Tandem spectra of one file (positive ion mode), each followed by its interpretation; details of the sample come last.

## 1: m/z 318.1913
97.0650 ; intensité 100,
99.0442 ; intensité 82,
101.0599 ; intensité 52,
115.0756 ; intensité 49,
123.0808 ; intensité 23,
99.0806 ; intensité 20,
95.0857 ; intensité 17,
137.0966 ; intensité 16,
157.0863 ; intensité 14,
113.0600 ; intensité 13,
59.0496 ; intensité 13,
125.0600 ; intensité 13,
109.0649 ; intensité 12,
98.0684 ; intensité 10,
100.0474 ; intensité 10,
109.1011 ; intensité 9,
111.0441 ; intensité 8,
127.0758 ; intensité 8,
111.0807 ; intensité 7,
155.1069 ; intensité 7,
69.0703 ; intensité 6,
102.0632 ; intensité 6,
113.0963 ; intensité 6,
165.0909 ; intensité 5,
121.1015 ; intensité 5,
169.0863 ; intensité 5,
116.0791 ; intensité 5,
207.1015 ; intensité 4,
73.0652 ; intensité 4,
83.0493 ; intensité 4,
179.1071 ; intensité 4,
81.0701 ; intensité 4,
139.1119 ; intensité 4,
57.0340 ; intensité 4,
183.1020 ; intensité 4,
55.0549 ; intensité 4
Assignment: Likely formula C15H24O6 ([M+NH4]+, ion C15H28NO6+). Retention time: 3.4 min.
Ranked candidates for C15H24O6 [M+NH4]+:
- CC=COC1C(C2COC(C)(C)O2)OC2OC(C)(C)OC21 11%
- other 89%
Peak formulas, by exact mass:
- 207.1015 = C12H15O3+
- 183.1020 = C10H15O3+
- 169.0863 = C9H13O3+
- 165.0909 = C10H13O2+
- 157.0863 = C8H13O3+
- 155.1069 = C9H15O2+
- 139.1119 = C9H15O+
- 137.0966 = C9H13O+
- 127.0758 = C7H11O2+
- 125.0600 = C7H9O2+
- 121.1015 = C9H13+
- 115.0756 = C6H11O2+
- 113.0963 = C7H13O+
- 113.0600 = C6H9O2+
- 111.0807 = C7H11O+
- 111.0441 = C6H7O2+
- 109.1011 = C8H13+
- 109.0649 = C7H9O+
- 101.0599 = C5H9O2+
- 99.0806 = C6H11O+
- 99.0442 = C5H7O2+
- 97.0650 = C6H9O+
- 95.0857 = C7H11+
- 83.0493 = C5H7O+
- 81.0701 = C6H9+
- 73.0652 = C4H9O+
- 69.0703 = C5H9+
- 59.0496 = C3H7O+
- 57.0340 = C3H5O+

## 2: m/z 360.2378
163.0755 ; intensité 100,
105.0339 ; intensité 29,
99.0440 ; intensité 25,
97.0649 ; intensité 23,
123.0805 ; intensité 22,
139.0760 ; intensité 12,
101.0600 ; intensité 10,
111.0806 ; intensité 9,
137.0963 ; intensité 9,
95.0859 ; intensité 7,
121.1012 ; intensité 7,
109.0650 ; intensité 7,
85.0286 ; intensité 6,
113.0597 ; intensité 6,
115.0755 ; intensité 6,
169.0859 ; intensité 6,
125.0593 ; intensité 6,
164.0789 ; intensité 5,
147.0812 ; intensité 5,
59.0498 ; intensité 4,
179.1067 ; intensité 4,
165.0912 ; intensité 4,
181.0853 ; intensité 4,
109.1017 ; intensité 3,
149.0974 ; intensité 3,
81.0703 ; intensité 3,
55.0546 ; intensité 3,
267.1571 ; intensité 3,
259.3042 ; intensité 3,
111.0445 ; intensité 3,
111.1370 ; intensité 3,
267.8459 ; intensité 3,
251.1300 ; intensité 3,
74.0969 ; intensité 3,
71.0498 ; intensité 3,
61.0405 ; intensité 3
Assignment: Formula candidates: C18H34NO6+ (score 0.82, explains 97%). Under C18H34NO6+: main product ions: 169.0859 C9H13O3+, 163.0755 C10H11O2+, 147.0812 C10H11O+, 139.0760 C8H11O2+, 137.0963 C9H13O+, 125.0593 C7H9O2+, 121.1012 C9H13+, 115.0755 C6H11O2+, 113.0597 C6H9O2+, 111.0806 C7H11O+, 109.0650 C7H9O+, 105.0339 C7H5O+, 101.0600 C5H9O2+, 99.0440 C5H7O2+, 97.0649 C6H9O+, 95.0859 C7H11+, 85.0286 C4H5O2+, 59.0498 C3H7O+. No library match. Retention time: 3.5 min.

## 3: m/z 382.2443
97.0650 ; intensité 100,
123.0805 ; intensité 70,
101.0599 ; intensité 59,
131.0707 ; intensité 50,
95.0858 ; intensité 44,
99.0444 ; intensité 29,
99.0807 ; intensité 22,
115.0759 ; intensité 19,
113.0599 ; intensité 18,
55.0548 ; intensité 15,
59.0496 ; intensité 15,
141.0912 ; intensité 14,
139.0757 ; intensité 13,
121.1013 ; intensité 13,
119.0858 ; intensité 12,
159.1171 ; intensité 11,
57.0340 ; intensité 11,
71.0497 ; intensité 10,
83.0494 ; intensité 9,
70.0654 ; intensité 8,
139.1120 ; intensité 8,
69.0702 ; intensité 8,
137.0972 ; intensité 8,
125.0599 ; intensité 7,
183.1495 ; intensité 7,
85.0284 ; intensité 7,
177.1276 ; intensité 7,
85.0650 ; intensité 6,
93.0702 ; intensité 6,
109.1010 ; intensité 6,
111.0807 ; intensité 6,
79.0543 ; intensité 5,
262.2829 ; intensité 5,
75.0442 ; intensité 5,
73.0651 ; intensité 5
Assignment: Likely formula C17H32O8 ([M+NH4]+, ion C17H36NO8+). Retention time: 3.2 min.
Peak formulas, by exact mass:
- 177.1276 = C12H17O+
- 159.1171 = C12H15+
- 141.0912 = C8H13O2+
- 139.1120 = C9H15O+
- 139.0757 = C8H11O2+
- 137.0972 = C9H13O+
- 131.0707 = C6H11O3+
- 125.0599 = C7H9O2+
- 121.1013 = C9H13+
- 119.0858 = C9H11+
- 115.0759 = C6H11O2+
- 113.0599 = C6H9O2+
- 111.0807 = C7H11O+
- 109.1010 = C8H13+
- 101.0599 = C5H9O2+
- 99.0807 = C6H11O+
- 99.0444 = C5H7O2+
- 97.0650 = C6H9O+
- 95.0858 = C7H11+
- 93.0702 = C7H9+
- 85.0650 = C5H9O+
- 85.0284 = C4H5O2+
- 83.0494 = C5H7O+
- 79.0543 = C6H7+
- 75.0442 = C3H7O2+
- 73.0651 = C4H9O+
- 71.0497 = C4H7O+
- 69.0702 = C5H9+
- 59.0496 = C3H7O+
- 57.0340 = C3H5O+
- 55.0548 = C4H7+

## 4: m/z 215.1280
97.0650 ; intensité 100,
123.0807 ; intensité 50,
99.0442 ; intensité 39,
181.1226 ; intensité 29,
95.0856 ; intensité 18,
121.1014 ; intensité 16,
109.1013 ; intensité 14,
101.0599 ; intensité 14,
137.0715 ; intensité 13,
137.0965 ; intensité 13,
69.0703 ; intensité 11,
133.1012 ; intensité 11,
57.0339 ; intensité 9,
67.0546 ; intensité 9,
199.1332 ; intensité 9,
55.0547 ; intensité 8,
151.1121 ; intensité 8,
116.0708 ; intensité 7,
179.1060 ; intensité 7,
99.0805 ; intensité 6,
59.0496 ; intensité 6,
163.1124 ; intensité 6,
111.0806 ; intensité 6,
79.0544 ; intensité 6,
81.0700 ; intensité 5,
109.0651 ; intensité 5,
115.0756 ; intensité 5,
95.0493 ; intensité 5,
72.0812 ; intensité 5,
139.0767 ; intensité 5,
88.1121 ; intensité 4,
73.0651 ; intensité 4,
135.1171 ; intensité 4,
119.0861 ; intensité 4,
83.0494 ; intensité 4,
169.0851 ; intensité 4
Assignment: Likely formula C11H18O4 ([M+H]+, ion C11H19O4+). Retention time: 3.3 min.
Peak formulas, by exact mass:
- 151.1121 = C10H15O+ (CH2O2 + H2O lost)
- 137.0965 = C9H13O+ (C2H6O3 lost)
- 133.1012 = C10H13+ (CH6O4 lost)
- 121.1014 = C9H13+ (C2H6O4 lost)
- 115.0756 = C6H11O2+
- 111.0806 = C7H11O+
- 109.1013 = C8H13+
- 109.0651 = C7H9O+
- 101.0599 = C5H9O2+
- 99.0805 = C6H11O+
- 99.0442 = C5H7O2+
- 97.0650 = C6H9O+
- 95.0856 = C7H11+
- 95.0493 = C6H7O+
- 81.0700 = C6H9+
- 79.0544 = C6H7+
- 73.0651 = C4H9O+
- 69.0703 = C5H9+
- 67.0546 = C5H7+
- 59.0496 = C3H7O+
- 57.0339 = C3H5O+
- 55.0547 = C4H7+

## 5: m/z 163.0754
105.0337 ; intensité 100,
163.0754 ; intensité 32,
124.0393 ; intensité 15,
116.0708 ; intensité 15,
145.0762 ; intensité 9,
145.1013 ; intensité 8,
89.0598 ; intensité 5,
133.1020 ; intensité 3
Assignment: Likely formula C10H10O2 ([M+H]+, ion C10H11O2+). Retention time: 3.4 min.
Ranked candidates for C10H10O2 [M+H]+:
- 1-(7-methoxycyclohepta-1,3,4,6-tetraen-1-yl)ethanone, COC1=CC=C=CC=C1C(C)=O 16%
- Allyl benzoate, C=CCOC(=O)c1ccccc1 14%
- Benzoylacetone, CC(=O)CC(=O)c1ccccc1 13%
- other 57%
Peak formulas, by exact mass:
- 163.0754 = precursor
- 105.0337 = C7H5O+ (C3H6O lost)

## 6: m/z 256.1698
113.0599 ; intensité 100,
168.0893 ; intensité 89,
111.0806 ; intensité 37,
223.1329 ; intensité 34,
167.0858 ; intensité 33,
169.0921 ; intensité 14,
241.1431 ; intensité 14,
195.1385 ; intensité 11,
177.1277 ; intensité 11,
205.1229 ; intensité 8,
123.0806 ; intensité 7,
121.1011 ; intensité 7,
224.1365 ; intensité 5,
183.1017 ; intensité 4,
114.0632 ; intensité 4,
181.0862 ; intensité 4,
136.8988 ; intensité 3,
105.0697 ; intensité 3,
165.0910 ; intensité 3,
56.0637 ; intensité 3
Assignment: Ion formula probably C17H22NO+. Much of the strong signal is not assigned to this ion. Retention time: 3.5 min.

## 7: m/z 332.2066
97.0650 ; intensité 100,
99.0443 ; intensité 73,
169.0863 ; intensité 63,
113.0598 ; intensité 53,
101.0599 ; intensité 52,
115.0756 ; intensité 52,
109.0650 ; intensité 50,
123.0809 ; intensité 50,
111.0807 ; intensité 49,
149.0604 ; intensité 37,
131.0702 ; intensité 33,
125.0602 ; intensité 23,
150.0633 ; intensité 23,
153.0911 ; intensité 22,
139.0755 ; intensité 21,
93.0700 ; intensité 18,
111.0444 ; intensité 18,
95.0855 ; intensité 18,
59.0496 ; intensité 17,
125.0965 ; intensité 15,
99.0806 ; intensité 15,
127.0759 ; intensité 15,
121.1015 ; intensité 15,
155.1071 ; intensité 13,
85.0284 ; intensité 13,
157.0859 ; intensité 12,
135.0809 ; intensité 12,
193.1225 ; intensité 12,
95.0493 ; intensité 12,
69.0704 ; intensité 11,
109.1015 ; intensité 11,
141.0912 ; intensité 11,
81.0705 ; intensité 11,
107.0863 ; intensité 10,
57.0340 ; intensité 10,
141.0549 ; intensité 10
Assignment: Likely formula C16H26O6 ([M+NH4]+, ion C16H30NO6+). Retention time: 3.3 min.
Peak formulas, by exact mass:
- 169.0863 = C9H13O3+
- 157.0859 = C8H13O3+
- 155.1071 = C9H15O2+
- 153.0911 = C9H13O2+
- 149.0604 = C9H9O2+
- 141.0912 = C8H13O2+
- 141.0549 = C7H9O3+
- 139.0755 = C8H11O2+
- 135.0809 = C9H11O+
- 131.0702 = C6H11O3+
- 127.0759 = C7H11O2+
- 125.0965 = C8H13O+
- 125.0602 = C7H9O2+
- 121.1015 = C9H13+
- 115.0756 = C6H11O2+
- 113.0598 = C6H9O2+
- 111.0807 = C7H11O+
- 111.0444 = C6H7O2+
- 109.1015 = C8H13+
- 109.0650 = C7H9O+
- 107.0863 = C8H11+
- 101.0599 = C5H9O2+
- 99.0806 = C6H11O+
- 99.0443 = C5H7O2+
- 97.0650 = C6H9O+
- 95.0855 = C7H11+
- 95.0493 = C6H7O+
- 93.0700 = C7H9+
- 85.0284 = C4H5O2+
- 81.0705 = C6H9+
- 69.0704 = C5H9+
- 59.0496 = C3H7O+
- 57.0340 = C3H5O+

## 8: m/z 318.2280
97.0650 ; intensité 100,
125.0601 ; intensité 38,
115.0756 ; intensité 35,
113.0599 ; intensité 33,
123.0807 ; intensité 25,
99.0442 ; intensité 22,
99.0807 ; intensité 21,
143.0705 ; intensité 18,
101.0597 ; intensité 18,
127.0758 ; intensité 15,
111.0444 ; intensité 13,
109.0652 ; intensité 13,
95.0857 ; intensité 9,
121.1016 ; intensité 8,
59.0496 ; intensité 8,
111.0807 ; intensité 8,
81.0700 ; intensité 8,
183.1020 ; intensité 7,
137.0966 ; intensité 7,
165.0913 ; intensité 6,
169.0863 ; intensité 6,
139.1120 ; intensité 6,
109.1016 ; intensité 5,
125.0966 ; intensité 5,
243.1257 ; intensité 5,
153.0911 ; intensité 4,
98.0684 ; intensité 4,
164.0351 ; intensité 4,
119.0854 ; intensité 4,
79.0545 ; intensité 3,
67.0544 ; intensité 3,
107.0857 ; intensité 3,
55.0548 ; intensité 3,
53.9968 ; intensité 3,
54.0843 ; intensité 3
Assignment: Likely formula C16H28O5 ([M+NH4]+, ion C16H32NO5+). Retention time: 3.3 min.
Peak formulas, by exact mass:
- 169.0863 = C9H13O3+
- 165.0913 = C10H13O2+
- 153.0911 = C9H13O2+
- 143.0705 = C7H11O3+
- 139.1120 = C9H15O+
- 137.0966 = C9H13O+
- 127.0758 = C7H11O2+
- 125.0966 = C8H13O+
- 125.0601 = C7H9O2+
- 121.1016 = C9H13+
- 115.0756 = C6H11O2+
- 113.0599 = C6H9O2+
- 111.0807 = C7H11O+
- 111.0444 = C6H7O2+
- 109.1016 = C8H13+
- 109.0652 = C7H9O+
- 101.0597 = C5H9O2+
- 99.0807 = C6H11O+
- 99.0442 = C5H7O2+
- 97.0650 = C6H9O+
- 95.0857 = C7H11+
- 81.0700 = C6H9+
- 59.0496 = C3H7O+

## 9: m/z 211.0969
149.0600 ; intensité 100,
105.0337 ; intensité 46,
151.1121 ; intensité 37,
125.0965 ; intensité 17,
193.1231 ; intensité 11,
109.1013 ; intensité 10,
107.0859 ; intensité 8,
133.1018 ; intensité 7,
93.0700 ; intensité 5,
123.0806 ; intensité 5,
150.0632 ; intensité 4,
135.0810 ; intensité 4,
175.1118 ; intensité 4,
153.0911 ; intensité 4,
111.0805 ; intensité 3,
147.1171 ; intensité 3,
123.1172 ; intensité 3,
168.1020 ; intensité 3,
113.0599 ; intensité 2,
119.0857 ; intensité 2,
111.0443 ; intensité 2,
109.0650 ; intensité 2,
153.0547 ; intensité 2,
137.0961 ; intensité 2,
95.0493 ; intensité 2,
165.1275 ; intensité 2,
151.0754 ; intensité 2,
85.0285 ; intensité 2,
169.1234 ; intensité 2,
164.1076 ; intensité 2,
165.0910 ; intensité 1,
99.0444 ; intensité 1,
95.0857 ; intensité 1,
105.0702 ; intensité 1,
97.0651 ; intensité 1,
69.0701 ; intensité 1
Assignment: Tentatively 2-(2-Hydroxyethoxy)ethyl benzoate, O=C(OCCOCCO)c1ccccc1 or a related isomer (C11H14O4, [M+H]+). Class: Benzene and substituted derivatives. Retention time: 3.3 min.
Ranked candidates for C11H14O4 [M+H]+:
- 2-(2-Hydroxyethoxy)ethyl benzoate, O=C(OCCOCCO)c1ccccc1 33%
- other 67%
Peak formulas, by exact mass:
- 149.0600 = C9H9O2+ (C2H6O2 lost)
- 133.1018 = C10H13+ (CH2O4 lost)
- 125.0965 = C8H13O+ (C3H2O3 lost)
- 109.1013 = C8H13+
- 107.0859 = C8H11+
- 105.0337 = C7H5O+
- 93.0700 = C7H9+

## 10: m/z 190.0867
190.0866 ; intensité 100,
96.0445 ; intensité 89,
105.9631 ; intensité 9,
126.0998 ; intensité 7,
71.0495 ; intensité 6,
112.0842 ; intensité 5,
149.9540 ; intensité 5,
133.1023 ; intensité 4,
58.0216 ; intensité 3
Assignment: Ion formula probably C11H12NO2+. Retention time: 3.3 min.
Peak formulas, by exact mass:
- 190.0866 = precursor
- 96.0445 = C5H6NO+ (C6H6O lost)
- 71.0495 = C4H7O+

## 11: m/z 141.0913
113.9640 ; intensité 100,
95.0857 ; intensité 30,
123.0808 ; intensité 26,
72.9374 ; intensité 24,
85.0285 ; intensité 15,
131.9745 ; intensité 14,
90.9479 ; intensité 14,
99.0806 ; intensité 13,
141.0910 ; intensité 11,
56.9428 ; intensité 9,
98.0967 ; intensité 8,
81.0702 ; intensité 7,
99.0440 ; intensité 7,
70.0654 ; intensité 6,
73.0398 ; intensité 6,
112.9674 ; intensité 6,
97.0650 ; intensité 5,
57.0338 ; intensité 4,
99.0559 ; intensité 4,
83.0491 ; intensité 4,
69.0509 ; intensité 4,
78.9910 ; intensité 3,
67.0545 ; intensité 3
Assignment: Likely formula C8H12O2 ([M+H]+, ion C8H13O2+). Much of the strong signal is not assigned to this ion. Retention time: 3.3 min.

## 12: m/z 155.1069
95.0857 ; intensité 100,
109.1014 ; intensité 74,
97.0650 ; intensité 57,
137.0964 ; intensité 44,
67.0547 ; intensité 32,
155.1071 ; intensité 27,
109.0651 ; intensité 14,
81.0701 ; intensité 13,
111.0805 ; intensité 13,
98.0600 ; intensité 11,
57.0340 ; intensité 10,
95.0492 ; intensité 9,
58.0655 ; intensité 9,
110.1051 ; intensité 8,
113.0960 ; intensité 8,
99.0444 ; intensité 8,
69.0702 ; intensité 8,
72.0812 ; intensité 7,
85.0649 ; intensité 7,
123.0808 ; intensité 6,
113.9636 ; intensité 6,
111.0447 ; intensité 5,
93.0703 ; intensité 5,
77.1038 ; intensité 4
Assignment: Likely formula C9H14O2 ([M+H]+, ion C9H15O2+). Retention time: 3.3 min.
Peak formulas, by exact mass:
- 155.1071 = precursor
- 137.0964 = C9H13O+ (H2O lost)
- 113.0960 = C7H13O+ (C2H2O lost)
- 111.0805 = C7H11O+ (C2H4O lost)
- 111.0447 = C6H7O2+ (C3H8 lost)
- 109.1014 = C8H13+ (CH2O2 lost)
- 109.0651 = C7H9O+ (C2H6O lost)
- 99.0444 = C5H7O2+ (C4H8 lost)
- 97.0650 = C6H9O+ (C3H6O lost)
- 95.0857 = C7H11+ (C2H4O2 lost)
- 95.0492 = C6H7O+ (C3H8O lost)
- 93.0703 = C7H9+ (C2H6O2 lost)
- 85.0649 = C5H9O+ (C4H6O lost)
- 81.0701 = C6H9+ (C3H6O2 lost)
- 69.0702 = C5H9+ (C4H6O2 lost)
- 67.0547 = C5H7+ (C4H8O2 lost)
- 57.0340 = C3H5O+ (C6H10O lost)

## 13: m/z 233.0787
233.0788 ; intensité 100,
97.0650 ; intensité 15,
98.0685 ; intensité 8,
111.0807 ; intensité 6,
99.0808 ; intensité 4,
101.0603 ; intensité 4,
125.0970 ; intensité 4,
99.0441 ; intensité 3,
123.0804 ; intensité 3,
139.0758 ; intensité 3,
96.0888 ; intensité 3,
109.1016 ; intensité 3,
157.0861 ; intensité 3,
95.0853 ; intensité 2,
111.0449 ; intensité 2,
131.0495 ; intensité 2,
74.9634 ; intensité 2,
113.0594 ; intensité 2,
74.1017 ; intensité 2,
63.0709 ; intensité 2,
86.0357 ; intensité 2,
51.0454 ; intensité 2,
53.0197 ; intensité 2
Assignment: Ion formula probably C11H14NaO4+. Retention time: 3.2 min.
Peak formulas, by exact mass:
- 233.0788 = precursor
- 157.0861 = C8H13O3+ (C3HNaO lost)
- 139.0758 = C8H11O2+ (C3H3NaO2 lost)
- 131.0495 = C9H7O+
- 125.0970 = C8H13O+
- 113.0594 = C6H9O2+
- 111.0807 = C7H11O+
- 111.0449 = C6H7O2+
- 109.1016 = C8H13+
- 101.0603 = C5H9O2+
- 99.0808 = C6H11O+
- 99.0441 = C5H7O2+
- 97.0650 = C6H9O+
- 95.0853 = C7H11+

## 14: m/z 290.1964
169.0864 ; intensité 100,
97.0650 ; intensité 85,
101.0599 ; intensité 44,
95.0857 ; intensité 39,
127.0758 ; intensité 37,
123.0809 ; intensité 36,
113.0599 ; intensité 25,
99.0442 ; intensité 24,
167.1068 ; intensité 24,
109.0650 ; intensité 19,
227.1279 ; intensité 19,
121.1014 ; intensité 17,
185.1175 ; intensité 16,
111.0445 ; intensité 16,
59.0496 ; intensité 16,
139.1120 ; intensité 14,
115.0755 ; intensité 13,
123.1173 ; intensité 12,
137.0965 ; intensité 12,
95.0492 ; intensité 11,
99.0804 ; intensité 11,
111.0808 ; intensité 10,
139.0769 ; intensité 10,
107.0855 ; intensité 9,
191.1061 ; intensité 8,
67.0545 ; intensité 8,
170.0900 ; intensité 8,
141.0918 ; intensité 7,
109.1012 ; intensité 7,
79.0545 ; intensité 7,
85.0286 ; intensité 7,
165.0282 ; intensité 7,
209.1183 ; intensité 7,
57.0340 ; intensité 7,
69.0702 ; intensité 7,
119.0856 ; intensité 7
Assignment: Likely formula C14H24O5 ([M+NH4]+, ion C14H28NO5+). Retention time: 3.3 min.
Peak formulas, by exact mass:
- 227.1279 = C12H19O4+ (C2H9NO lost)
- 209.1183 = C12H17O3+ (C2H11NO2 lost)
- 191.1061 = C12H15O2+ (C2H13NO3 lost)
- 185.1175 = C10H17O3+
- 141.0918 = C8H13O2+
- 139.1120 = C9H15O+
- 137.0965 = C9H13O+
- 127.0758 = C7H11O2+
- 123.1173 = C9H15+
- 121.1014 = C9H13+
- 119.0856 = C9H11+
- 115.0755 = C6H11O2+
- 113.0599 = C6H9O2+
- 111.0808 = C7H11O+
- 111.0445 = C6H7O2+
- 109.1012 = C8H13+
- 109.0650 = C7H9O+
- 107.0855 = C8H11+
- 101.0599 = C5H9O2+
- 99.0804 = C6H11O+
- 99.0442 = C5H7O2+
- 97.0650 = C6H9O+
- 95.0857 = C7H11+
- 95.0492 = C6H7O+
- 85.0286 = C4H5O2+
- 79.0545 = C6H7+
- 69.0702 = C5H9+
- 67.0545 = C5H7+
- 59.0496 = C3H7O+
- 57.0340 = C3H5O+

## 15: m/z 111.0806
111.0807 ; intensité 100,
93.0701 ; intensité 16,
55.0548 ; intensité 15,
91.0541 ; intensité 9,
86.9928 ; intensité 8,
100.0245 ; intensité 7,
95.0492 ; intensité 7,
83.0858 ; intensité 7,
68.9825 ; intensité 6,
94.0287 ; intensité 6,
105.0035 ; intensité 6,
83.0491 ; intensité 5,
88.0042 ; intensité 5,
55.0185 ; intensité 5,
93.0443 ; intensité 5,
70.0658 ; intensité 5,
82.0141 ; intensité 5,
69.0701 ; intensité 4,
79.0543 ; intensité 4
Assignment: Precursor loses H2O to 93.0701, CO to 83.0858, C2H4 to 83.0491, C4H8 to 55.0185. Fragments with one fitting formula: 95.0492 C6H7O+, 93.0701 C7H9+, 83.0858 C6H11+, 79.0543 C6H7+, 70.0658 C4H8N+, 69.0701 C5H9+, 55.0548 C4H7+, 55.0185 C3H3O+. Formula: undetermined. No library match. Retention time: 3.4 min.

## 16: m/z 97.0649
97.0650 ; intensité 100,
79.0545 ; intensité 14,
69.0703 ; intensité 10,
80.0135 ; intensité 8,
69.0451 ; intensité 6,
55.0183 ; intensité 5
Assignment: Likely formula C6H8O ([M+H]+, ion C6H9O+). Class: Organooxygen compounds. Retention time: 3.4 min.
Ranked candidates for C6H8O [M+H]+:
- 3-methyl-2-cyclopenten-1-one, CC1=CC(=O)CC1 20%
- 2-cyclohexen-1-one, O=C1C=CCCC1 20%
- CC1=CCCC1=O 9%
- other 51%
Peak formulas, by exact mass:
- 97.0650 = precursor
- 79.0545 = C6H7+ (H2O lost)
- 69.0703 = C5H9+ (CO lost)
- 55.0183 = C3H3O+ (C3H6 lost)

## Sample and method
Species: Homo sapiens
Mass spectrometer: Q Exactive
Sample: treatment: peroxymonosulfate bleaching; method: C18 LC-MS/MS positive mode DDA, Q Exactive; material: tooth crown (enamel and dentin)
Dataset: phase 3 300 human teeth samples
Keywords: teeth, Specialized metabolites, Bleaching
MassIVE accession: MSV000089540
